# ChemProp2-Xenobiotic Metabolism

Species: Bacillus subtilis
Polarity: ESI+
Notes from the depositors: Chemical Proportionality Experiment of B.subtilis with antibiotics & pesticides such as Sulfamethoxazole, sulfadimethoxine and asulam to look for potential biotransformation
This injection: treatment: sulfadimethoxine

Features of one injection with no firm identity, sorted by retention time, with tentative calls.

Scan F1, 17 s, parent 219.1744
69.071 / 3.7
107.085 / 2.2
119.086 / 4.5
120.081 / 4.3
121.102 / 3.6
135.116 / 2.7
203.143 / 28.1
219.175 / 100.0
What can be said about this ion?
Ranked ion formulas (unconfirmed): C15H23O+ (54% of fragment height). Assuming C15H23O+: peaks explained: 203.143 C14H19O+, 135.116 C10H15+, 121.102 C9H13+, 119.086 C9H11+, 107.085 C8H11+, 69.071 C5H9+. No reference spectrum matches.

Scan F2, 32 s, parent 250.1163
64.997 / 5.6
84.045 / 20.5 "C4H6NO+"
181.096 / 6.0 "C7H14N2NaO2+"
191.082 / 11.1 "C10H11N2O2+"
227.020 / 8.7
232.091 / 8.1
233.093 / 6.8
250.117 / 100.0 "C10H17N3NaO3+ precursor"
Annotation?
Ion C10H17N3NaO3+, likely [M+Na]+ of C10H17N3O3; structure open. Likely class: Carboxylic acids and derivatives. Another ion of the same compound would help confirm this. Estimated probability 0.84.

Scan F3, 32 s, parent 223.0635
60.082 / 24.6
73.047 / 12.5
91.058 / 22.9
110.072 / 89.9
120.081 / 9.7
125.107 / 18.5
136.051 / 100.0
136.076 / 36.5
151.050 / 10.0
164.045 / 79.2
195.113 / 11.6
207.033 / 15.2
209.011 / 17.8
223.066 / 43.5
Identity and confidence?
Low-mass fragments fit 136.076 C8H10NO+, 120.081 C8H10N+, 110.072 C5H8N3+. No confident formula. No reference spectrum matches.

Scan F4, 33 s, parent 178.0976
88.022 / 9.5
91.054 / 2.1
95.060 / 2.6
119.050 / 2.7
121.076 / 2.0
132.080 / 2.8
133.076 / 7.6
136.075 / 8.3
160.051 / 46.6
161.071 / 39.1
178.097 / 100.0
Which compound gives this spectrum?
Ion formula probably C9H12N3O+.

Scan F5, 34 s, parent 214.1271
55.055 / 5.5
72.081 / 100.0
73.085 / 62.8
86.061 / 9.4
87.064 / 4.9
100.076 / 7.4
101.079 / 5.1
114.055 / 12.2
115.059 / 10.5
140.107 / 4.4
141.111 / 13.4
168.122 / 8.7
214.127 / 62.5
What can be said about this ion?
Ion C10H17N2O3+, likely [M+H]+ of C10H16N2O3; structure open. The selected precursor is its M+1 isotope peak. Estimated probability 0.70.

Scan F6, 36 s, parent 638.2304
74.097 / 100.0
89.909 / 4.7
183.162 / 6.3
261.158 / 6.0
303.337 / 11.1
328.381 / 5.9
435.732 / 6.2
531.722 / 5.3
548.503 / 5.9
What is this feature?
Low-mass fragments fit 74.097 C4H12N+. Ranked ion formulas (unconfirmed): C26H40NO17+ (50% of fragment height). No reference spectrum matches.

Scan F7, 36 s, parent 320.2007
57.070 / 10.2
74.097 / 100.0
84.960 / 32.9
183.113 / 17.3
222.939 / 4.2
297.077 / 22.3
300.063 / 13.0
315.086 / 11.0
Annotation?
Low-mass fragments fit 74.097 C4H12N+, 57.070 C4H9+. No confident formula. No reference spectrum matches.

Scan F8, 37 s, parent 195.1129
70.066 / 66.2 "C4H8N+"
98.061 / 22.7 "C5H8NO+"
195.113 / 100.0 "C10H15N2O2+ precursor"
Annotation?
Tentatively O=C1C2CCCN2C(=O)C2CCCN12 or a related isomer (C10H14N2O2, [M+H]+). Estimated probability 0.65.
Structure candidates for C10H14N2O2 [M+H]+, most likely first: 0.65 O=C1C2CCCN2C(=O)C2CCCN12; 0.35 none of these

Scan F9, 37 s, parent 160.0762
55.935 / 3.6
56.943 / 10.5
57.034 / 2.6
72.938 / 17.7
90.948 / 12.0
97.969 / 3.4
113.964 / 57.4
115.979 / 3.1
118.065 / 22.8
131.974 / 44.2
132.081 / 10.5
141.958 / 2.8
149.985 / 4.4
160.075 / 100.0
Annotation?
Composition C10H10NO+; not identified further. A better scan would help confirm this. Some main peaks are unassigned, so the spectrum may be mixed.

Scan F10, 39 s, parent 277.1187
68.050 / 11.3 "C4H6N+"
70.066 / 100.0 "C4H8N+"
84.960 / 12.7
86.060 / 7.9 "C4H8NO+"
107.050 / 21.0 "C7H7O+"
125.071 / 17.2 "C6H9N2O+"
136.076 / 40.0 "C8H10NO+"
152.082 / 4.6
203.118 / 5.7 "C12H15N2O+"
217.905 / 11.2
217.932 / 4.2
231.112 / 21.7
235.118 / 6.2
259.106 / 4.9
Annotation?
Ion C14H17N2O4+, likely [M+H]+ of C14H16N2O4; structure open. Likely class: Carboxylic acids and derivatives. Estimated probability 0.84.

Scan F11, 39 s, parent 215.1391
56.050 / 16.8 "C3H6N+"
58.066 / 16.8 "C3H8N+"
74.061 / 13.2 "C3H8NO+"
85.040 / 17.7 "C3H5N2O+"
86.097 / 43.7 "C5H12N+"
101.071 / 11.8 "C4H9N2O+"
113.071 / 17.0 "C5H9N2O+"
141.066 / 31.7 "C6H9N2O2+"
141.102 / 53.8 "C7H13N2O+"
141.139 / 16.2 "C8H17N2+"
169.134 / 85.4 "C9H17N2O+"
187.123 / 100.0
197.128 / 35.3 "C10H17N2O2+"
215.139 / 18.5 "C10H19N2O3+ precursor"
Which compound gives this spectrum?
Ion C10H19N2O3+, likely [M+H]+ of C10H18N2O3; structure open. Estimated probability 0.97.
Structure candidates for C10H18N2O3 [M+H]+, most likely first: 0.16 CC(C)CC1NC(=O)C(C(C)O)NC1=O; 0.10 3-butan-2-yl-6-(1-hydroxyethyl)piperazine-2,5-dione, CCC(C)C1NC(=O)C(C(C)O)NC1=O (in silico); 0.74 none of these

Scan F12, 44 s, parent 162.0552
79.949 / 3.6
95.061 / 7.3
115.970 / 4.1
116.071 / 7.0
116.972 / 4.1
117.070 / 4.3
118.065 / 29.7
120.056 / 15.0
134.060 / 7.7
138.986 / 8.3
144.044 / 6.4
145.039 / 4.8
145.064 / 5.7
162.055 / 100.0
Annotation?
Ion C9H8NO2+, likely [M+H]+ of C9H7NO2; structure open.

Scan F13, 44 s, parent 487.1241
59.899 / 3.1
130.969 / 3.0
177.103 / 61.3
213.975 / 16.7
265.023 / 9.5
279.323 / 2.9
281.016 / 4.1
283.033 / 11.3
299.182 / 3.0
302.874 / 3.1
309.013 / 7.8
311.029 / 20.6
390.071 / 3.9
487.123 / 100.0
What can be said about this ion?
Ranked ion formulas (unconfirmed): C21H25N2NaO8P+ (74% of fragment height). If right, neutral C21H25N2O8P, [M+Na]+. Assuming C21H25N2NaO8P+: main product ions: 390.071 C16H18NNaO7P+, 281.016 C5H11N2NaO8P+, 213.975 C3H5NO8P+, 177.103 C10H13N2O+. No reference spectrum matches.

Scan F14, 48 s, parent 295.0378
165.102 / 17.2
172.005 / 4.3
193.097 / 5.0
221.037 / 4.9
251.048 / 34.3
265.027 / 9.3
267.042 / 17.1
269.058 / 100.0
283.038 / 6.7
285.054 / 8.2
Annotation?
Precursor loses CO to 267.042, CO2 to 251.048. No confident formula. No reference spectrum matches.

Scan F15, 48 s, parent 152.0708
66.035 / 5.0 "C4H4N+"
96.081 / 3.7 "C6H10N+"
106.065 / 4.8 "C7H8N+"
107.050 / 36.0 "C7H7O+"
107.061 / 26.1
109.076 / 4.8
110.061 / 14.2 "C6H8NO+"
113.035 / 4.3
114.039 / 3.8
121.029 / 17.2 "C7H5O2+"
125.071 / 8.3
134.060 / 29.1 "C8H8NO+"
135.055 / 21.2
152.071 / 100.0 "C8H10NO2+ precursor"
What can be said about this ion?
Ion C8H10NO2+, likely [M+H]+ of C8H9NO2; structure open. Estimated probability 0.74.

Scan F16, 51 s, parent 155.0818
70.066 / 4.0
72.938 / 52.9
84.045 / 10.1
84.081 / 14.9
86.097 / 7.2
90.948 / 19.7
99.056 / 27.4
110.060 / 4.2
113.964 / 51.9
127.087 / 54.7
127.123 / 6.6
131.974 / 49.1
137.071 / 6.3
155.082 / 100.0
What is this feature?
Ion formula probably C7H11N2O2+.

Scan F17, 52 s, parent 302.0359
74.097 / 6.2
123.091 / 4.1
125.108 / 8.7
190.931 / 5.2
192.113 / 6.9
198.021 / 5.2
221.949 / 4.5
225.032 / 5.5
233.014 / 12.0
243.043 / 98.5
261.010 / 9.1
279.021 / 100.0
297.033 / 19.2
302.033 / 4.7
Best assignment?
Low-mass fragments fit 74.097 C4H12N+. No confident formula. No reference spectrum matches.

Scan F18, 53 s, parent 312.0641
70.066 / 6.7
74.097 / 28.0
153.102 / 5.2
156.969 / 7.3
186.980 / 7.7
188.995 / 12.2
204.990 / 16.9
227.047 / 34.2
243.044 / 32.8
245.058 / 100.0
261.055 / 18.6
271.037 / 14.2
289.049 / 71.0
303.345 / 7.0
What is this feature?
Low-mass fragments fit 153.102 C8H13N2O+, 74.097 C4H12N+, 70.066 C4H8N+. No confident formula. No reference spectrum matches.

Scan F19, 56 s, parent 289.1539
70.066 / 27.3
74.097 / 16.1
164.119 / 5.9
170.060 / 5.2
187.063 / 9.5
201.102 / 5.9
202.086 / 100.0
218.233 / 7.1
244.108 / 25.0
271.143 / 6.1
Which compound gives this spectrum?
Low-mass fragments fit 74.097 C4H12N+. No confident formula. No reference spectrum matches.

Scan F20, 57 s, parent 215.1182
56.050 / 7.0 "C3H6N+"
58.066 / 10.7 "C3H8N+"
85.040 / 4.8 "C3H5N2O+"
86.097 / 21.9
113.071 / 9.9 "C5H9N2O+"
141.066 / 7.3
141.102 / 24.1
141.139 / 7.2
160.112 / 5.3 "C11H14N+"
169.134 / 38.2
170.096 / 7.2 "C12H12N+"
187.123 / 100.0 "C12H15N2+"
197.128 / 18.6
215.118 / 99.5 "C13H15N2O+ precursor"
Identity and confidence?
Composition C13H15N2O+; not identified further. A better scan would help confirm this. Estimated probability 0.97.

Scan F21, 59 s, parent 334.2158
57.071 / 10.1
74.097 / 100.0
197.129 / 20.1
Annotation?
Ranked ion formulas (unconfirmed): C15H32N3O3S+ (85% of fragment height); C23H28NO+ (48% of fragment height). If right, neutral C15H31N3O3S, [M+H]+. Assuming C15H32N3O3S+: main product ions: 197.129 C10H17N2O2+, 74.097 C4H12N+, 57.071 C4H9+. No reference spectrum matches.

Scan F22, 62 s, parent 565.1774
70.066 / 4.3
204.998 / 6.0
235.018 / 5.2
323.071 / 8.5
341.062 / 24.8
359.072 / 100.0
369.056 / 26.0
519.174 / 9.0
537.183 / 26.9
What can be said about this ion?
Precursor loses CO to 537.183. Ranked ion formulas (unconfirmed): C27H34ClN2O7S+ (91% of fragment height). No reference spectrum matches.

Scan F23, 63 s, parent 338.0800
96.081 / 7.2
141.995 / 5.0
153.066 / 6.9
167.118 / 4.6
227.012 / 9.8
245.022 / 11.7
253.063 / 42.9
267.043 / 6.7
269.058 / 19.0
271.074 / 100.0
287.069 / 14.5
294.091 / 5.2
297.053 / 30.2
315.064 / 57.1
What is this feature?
Low-mass fragments fit 153.066 C7H9N2O2+, 96.081 C6H10N+. No confident formula. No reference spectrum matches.

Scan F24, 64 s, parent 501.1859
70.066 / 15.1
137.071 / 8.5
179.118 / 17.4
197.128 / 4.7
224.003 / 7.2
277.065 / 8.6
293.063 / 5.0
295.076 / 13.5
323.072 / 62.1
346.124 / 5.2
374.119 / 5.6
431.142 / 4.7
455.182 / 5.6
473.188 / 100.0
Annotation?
Low-mass fragments fit 137.071 C7H9N2O+, 70.066 C4H8N+. No confident formula. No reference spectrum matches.

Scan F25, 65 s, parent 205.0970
70.066 / 4.9 "C4H8N+"
91.055 / 7.6 "C7H7+"
114.043 / 5.8
120.081 / 94.6 "C8H10N+"
131.049 / 9.1 "C9H7O+"
132.081 / 18.6 "C9H10N+"
148.076 / 5.1 "C9H10NO+"
160.076 / 5.4 "C10H10NO+"
177.102 / 22.2 "C10H13N2O+"
188.070 / 4.6
205.097 / 100.0 "C11H13N2O2+ precursor"
Identity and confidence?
Tentatively O=C1CNC(=O)C(Cc2ccccc2)N1 or a related isomer (C11H12N2O2, [M+H]+). Likely class: Carboxylic acids and derivatives. Estimated probability 0.57.
Structure candidates for C11H12N2O2 [M+H]+, most likely first: 0.57 O=C1CNC(=O)C(Cc2ccccc2)N1; 0.43 none of these

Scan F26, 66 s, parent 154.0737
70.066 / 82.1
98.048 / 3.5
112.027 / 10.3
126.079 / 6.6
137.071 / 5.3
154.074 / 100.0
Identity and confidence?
Precursor loses C3H6 to 112.027. Low-mass fragments fit 137.071 C7H9N2O+. No confident formula. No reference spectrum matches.

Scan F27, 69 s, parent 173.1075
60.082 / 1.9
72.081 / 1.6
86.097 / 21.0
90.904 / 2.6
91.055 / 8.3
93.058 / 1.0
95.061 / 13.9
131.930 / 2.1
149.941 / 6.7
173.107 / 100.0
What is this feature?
Composition C11H13N2+; not identified further.

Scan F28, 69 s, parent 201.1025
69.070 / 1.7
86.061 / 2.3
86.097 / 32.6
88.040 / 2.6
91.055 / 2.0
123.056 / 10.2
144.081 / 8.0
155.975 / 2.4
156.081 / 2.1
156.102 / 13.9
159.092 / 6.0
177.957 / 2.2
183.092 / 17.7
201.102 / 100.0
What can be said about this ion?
Composition C12H13N2O+; not identified further.

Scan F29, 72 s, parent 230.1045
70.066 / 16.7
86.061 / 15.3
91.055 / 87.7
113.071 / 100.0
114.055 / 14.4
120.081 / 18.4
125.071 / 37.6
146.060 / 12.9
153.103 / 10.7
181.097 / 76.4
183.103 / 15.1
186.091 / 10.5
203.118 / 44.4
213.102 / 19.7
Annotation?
Ion formula probably C10H17N2O2S+. The selected precursor is its M+1 isotope peak. Estimated probability 0.52.
